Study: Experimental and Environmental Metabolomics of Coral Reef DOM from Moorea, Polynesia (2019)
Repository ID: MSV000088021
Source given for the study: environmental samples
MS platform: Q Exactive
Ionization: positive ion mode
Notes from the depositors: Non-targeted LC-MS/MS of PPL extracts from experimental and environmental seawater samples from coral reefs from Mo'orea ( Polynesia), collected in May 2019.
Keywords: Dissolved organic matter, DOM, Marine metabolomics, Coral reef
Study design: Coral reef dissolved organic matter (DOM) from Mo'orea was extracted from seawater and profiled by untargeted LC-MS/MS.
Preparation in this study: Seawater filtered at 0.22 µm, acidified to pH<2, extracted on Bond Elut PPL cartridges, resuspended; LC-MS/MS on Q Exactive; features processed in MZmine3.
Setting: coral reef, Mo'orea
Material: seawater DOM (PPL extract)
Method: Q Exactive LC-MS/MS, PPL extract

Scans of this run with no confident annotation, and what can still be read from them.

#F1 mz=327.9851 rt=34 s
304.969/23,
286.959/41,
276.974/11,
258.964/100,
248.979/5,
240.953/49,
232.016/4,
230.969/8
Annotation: Likely inorganic or metal-containing ion. Estimated probability 0.80.

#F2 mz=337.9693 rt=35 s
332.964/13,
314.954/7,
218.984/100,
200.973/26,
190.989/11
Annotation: Likely inorganic or metal-containing ion. Estimated probability 0.80.

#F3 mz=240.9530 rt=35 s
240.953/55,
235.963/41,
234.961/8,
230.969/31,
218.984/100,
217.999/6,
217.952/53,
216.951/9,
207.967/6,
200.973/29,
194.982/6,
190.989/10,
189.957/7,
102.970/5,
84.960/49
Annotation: Likely inorganic or metal-containing ion. Estimated probability 0.80.

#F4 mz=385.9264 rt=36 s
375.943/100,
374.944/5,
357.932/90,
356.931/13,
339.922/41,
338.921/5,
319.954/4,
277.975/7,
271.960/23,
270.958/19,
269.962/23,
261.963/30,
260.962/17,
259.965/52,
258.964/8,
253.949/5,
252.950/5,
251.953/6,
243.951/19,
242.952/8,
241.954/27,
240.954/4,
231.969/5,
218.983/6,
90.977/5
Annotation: Likely inorganic or metal-containing ion. Estimated probability 0.65.

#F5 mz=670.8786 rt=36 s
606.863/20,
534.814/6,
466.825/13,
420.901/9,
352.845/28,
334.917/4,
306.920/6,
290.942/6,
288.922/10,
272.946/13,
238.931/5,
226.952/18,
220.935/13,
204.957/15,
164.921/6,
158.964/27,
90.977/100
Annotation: Likely inorganic or metal-containing ion. Estimated probability 0.65.

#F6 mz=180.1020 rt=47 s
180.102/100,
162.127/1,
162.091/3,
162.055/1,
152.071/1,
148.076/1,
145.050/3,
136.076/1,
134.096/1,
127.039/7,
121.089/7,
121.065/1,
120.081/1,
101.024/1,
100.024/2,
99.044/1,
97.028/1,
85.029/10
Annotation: Mass differences fit H2O to 162.091, CH2O2 to 134.096, C2H4O2 to 120.081. By mass alone: 162.091 C10H12NO+, 152.071 C8H10NO2+, 136.076 C8H10NO+, 134.096 C9H12N+, 121.065 C8H9O+, 120.081 C8H10N+, 99.044 C5H7O2+, 97.028 C5H5O2+, 85.029 C4H5O2+.

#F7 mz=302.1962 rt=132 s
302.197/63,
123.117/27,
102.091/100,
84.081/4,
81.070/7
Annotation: Tentatively CC1(C)CC(OC(=O)CCC(=O)O)CC(C)(C)N1CCO or a related isomer (C15H27NO5, [M+H]+). Estimated probability 0.52.
Structure candidates for C15H27NO5 [M+H]+, most likely first: CC1(C)CC(OC(=O)CCC(=O)O)CC(C)(C)N1CCO, p=38% | CC1(C)CC(O)CC(C)(C)N1CCOC(=O)CCC(=O)O, p=5% | CCON1C(C)(C)CC(OC(=O)CCC(=O)O)CC1(C)C, p=4% | CC(O)N1C(C)(C)CC(OC(=O)CCC(=O)O)CC1(C)C, p=3% | other, p=50%
Assigned peaks: 81.070 C6H9+ | 84.081 C5H10N+ | 102.091 C5H12NO+ | 123.117 C9H15+ | 302.197 precursor

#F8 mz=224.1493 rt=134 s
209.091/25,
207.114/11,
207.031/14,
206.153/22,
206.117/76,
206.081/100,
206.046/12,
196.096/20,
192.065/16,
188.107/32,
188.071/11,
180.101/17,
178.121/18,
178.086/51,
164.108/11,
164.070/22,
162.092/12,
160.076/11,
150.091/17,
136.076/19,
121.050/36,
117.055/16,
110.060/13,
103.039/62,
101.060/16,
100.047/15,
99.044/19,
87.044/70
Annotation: By mass alone: 121.050 C4H9O4+.

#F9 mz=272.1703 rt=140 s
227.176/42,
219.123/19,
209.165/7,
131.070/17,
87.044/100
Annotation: C10H26NO7+; most likely C10H22O7 as [M+NH4]+. No structure assigned. Estimated probability 0.80.
Assigned peaks: 87.044 C4H7O2+ | 131.070 C6H11O3+ | 219.123 C10H19O5+

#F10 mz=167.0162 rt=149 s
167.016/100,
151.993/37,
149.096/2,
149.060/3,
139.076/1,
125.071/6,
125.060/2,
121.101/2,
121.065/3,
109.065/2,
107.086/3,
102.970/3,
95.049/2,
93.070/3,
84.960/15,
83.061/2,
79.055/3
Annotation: By mass alone: 79.055 C6H7+.

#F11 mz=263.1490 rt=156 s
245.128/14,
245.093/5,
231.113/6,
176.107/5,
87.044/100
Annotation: By mass alone: 87.044 C4H7O2+. Candidate ion formulas, none certain: C12H23O6+ 0.41.

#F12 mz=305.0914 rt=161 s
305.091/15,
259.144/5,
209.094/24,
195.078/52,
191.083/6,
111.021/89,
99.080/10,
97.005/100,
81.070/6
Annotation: Tentative composition C9H23O7P2+. Likely class: Organic phosphonic acids and derivatives. Estimated probability 0.89.
Assigned peaks: 81.070 C6H9+ | 97.005 CH6O3P+ | 99.080 C6H11O+ | 111.021 C2H8O3P+ | 191.083 C8H16O3P+ | 195.078 C7H16O4P+ | 209.094 C8H18O4P+ | 305.091 precursor

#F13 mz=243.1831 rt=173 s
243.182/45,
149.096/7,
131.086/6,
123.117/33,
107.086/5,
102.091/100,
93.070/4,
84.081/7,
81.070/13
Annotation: By mass alone: 123.117 C9H15+, 102.091 C5H12NO+, 84.081 C5H10N+, 81.070 C6H9+.

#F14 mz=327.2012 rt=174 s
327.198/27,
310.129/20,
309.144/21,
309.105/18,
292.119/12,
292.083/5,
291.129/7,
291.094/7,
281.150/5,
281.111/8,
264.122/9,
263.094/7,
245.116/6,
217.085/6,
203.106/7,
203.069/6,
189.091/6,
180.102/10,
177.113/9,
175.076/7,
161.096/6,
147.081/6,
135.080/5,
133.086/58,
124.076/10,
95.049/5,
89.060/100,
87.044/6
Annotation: Tentatively heptaethylene glycol, OCCOCCOCCOCCOCCOCCOCCO or a related isomer (C14H30O8, [M+H]+). Estimated probability 0.68.
Structure candidates for C14H30O8 [M+H]+, most likely first: heptaethylene glycol, OCCOCCOCCOCCOCCOCCOCCO, p=13% | other, p=87%
Assigned peaks: 87.044 C4H7O2+ | 89.060 C4H9O2+ | 95.049 C6H7O+ | 133.086 C6H13O3+ | 135.080 C9H11O+ | 147.081 C10H11O+ | 161.096 C11H13O+ | 175.076 C11H11O2+ | 177.113 C8H17O4+ | 327.198 precursor

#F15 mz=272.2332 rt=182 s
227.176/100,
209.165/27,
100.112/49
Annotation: Tentative composition C14H30N3O2+. A better scan would help confirm this. Estimated probability 0.73.
Assigned peaks: 100.112 C6H14N+ | 209.165 C12H21N2O+ | 227.176 C12H23N2O2+

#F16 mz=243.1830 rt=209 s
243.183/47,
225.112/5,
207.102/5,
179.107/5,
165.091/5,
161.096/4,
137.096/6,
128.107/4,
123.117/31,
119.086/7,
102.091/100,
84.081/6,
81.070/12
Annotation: By mass alone: 123.117 C9H15+, 119.086 C9H11+, 102.091 C5H12NO+, 84.081 C5H10N+, 81.070 C6H9+.

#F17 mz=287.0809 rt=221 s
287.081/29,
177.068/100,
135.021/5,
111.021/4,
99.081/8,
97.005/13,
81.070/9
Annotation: [M+H]+ of C9H20O6P2, probably CCC1(COP(C)(=O)OC)COP(C)(=O)OC1. Likely class: Organooxygen compounds. Estimated probability 0.76.
Structure candidates for C9H20O6P2 [M+H]+, most likely first: CCC1(COP(C)(=O)OC)COP(C)(=O)OC1, p=76% | other, p=24%
Assigned peaks: 81.070 C6H9+ | 97.005 CH6O3P+ | 99.081 C6H11O+ | 111.021 C2H8O3P+ | 135.021 C4H8O3P+ | 177.068 C7H14O3P+ | 287.081 precursor

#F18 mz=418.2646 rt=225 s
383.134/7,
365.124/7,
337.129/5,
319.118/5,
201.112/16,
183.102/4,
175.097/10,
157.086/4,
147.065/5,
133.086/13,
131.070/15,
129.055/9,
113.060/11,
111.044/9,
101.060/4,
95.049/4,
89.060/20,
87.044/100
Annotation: C17H40NO10+; most likely C17H36O10 as [M+NH4]+. No structure assigned. Estimated probability 0.81.
Assigned peaks: 87.044 C4H7O2+ | 89.060 C4H9O2+ | 95.049 C6H7O+ | 101.060 C5H9O2+ | 111.044 C6H7O2+ | 113.060 C6H9O2+ | 129.055 C6H9O3+ | 131.070 C6H11O3+ | 133.086 C6H13O3+ | 147.065 C6H11O4+ | 157.086 C8H13O3+ | 175.097 C8H15O4+ | 183.102 C10H15O3+ | 201.112 C10H17O4+

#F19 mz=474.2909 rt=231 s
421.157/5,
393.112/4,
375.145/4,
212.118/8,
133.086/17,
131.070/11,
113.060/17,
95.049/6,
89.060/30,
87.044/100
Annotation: C20H44NO11+; most likely C20H40O11 as [M+NH4]+. No structure assigned. Estimated probability 0.89.
Assigned peaks: 87.044 C4H7O2+ | 89.060 C4H9O2+ | 95.049 C6H7O+ | 113.060 C6H9O2+ | 131.070 C6H11O3+ | 133.086 C6H13O3+
